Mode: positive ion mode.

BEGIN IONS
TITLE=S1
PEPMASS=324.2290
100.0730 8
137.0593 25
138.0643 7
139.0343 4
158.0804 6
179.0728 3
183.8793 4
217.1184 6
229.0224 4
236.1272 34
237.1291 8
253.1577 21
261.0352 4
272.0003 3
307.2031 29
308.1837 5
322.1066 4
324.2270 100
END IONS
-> Best ion formula, uncertain: C17H30N3O3+. Eluted at 33 s.

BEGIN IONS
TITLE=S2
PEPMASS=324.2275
114.0919 4 C6H12NO+
137.0392 7
137.0585 23
145.1299 4
162.0575 6
218.0468 4
236.1270 50 C13H18NO3+ (C4H12N2 lost)
237.1289 9
253.1576 9
259.0258 5
275.1409 6
276.8579 4
296.9114 4
307.2046 18
308.2100 5
314.8717 4
322.1556 4
324.2288 100 C17H30N3O3+ precursor
END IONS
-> C17H30N3O3+; most likely C17H29N3O3 as [M+H]+. No structure assigned. A better scan would help confirm this. Eluted at 34 s.
Ranked candidates for C17H29N3O3 [M+H]+: 0.06 COc1cc(CCC(=O)NCCCNCCCCN)ccc1O (in silico); 0.03 COc1ccc(CCC(=O)NCCCNCCCCN)cc1O (in silico); 0.03 COc1cc(CCC(=O)NCCCCNCCCN)ccc1O (in silico); 0.88 something else

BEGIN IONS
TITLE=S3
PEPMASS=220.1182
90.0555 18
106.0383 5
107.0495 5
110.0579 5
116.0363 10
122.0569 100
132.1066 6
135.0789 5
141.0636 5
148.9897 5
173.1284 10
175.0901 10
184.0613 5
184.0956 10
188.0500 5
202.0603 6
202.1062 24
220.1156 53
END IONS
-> Neutral losses: H2O to 202.1062. Candidate ion formulas, none certain: C9H18NO5+, score 0.84. The first would be C9H17NO5 as [M+H]+. If C9H18NO5+: assigned ions: 202.1062 C9H16NO4+, 184.0956 C9H14NO3+, 107.0495 C7H7O+, 90.0555 C3H8NO2+. Eluted at 34 s.

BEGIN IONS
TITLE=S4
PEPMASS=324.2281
85.0317 6
85.0676 6
137.0595 29 C8H9O2+ (C9H21N3O lost)
138.0731 6
140.0439 4
147.0712 4
174.9885 5
207.9922 4
220.1074 5
222.0196 4
236.1275 45 C13H18NO3+ (C4H12N2 lost)
237.1346 17 C13H19NO3+•
249.0596 5
268.1041 5
275.1483 7
287.1307 5
307.1978 39
324.2286 100 C17H30N3O3+ precursor
END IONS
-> Best ion formula, uncertain: C17H30N3O3+. Eluted at 35 s.

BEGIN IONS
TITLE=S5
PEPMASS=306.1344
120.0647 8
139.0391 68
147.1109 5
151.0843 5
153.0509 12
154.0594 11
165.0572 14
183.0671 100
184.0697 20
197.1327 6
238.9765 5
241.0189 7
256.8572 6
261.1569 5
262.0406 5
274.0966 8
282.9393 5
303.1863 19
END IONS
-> Candidate ion formulas, none certain: C16H20NO5+, score 0.69. If C16H20NO5+: fragments: 197.1327 C15H17+, 139.0391 C7H7O3+, 120.0647 C4H10NO3+. Eluted at 45 s.

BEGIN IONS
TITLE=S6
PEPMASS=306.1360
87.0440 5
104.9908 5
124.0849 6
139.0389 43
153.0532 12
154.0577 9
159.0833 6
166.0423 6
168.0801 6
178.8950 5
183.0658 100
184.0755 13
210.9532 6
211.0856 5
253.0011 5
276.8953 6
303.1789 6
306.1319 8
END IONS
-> Small ions: 87.0440 C4H7O2+. Eluted at 47 s.

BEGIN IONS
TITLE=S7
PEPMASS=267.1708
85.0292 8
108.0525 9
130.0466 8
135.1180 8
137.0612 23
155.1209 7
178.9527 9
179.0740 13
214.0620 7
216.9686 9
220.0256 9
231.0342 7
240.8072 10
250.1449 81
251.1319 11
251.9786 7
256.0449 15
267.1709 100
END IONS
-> Best ion formula, uncertain: C14H23N2O3+. A better scan would help confirm this. Eluted at 53 s.

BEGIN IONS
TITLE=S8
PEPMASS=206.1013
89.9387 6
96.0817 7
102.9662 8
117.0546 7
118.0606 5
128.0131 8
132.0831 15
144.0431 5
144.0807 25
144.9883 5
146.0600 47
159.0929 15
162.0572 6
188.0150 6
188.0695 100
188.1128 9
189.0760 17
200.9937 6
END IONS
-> Small ions: 144.0807 C10H10N+, 117.0546 C5H9O3+. Eluted at 55 s.

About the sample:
Organism or sample type: Homo sapiens
Instrument: impact
Extract: ethanol-water (9:1)
Material: feces
Time: day 12
Clinical group: healthy
Method: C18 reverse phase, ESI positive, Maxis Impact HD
Title: Malawi Legume Study
Tags: Stool, metabolomics
Accession: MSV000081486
